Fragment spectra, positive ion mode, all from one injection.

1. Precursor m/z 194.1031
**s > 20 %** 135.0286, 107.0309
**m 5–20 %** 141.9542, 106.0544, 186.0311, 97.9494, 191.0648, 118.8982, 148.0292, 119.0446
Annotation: Best ion formula, uncertain: C8H12N5O+. A better scan would help confirm this. Some main peaks are unassigned, so the spectrum may be mixed. Eluted at 96 s.

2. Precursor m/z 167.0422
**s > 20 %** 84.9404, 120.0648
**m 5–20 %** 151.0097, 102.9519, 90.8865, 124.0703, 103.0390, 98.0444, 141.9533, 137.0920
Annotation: Not annotated. Eluted at 175 s.

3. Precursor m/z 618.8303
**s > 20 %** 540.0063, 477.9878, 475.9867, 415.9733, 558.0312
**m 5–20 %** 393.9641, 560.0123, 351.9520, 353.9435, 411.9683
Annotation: Likely inorganic or metal-containing ion. Estimated probability 0.65. Eluted at 331 s.

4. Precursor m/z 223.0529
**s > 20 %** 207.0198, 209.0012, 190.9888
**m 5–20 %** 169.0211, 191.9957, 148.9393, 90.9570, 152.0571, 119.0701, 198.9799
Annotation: Mass differences fit 3 H2O to 169.0211. Eluted at 391 s.

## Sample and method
Instrument: maXis
Run type: blank
Method: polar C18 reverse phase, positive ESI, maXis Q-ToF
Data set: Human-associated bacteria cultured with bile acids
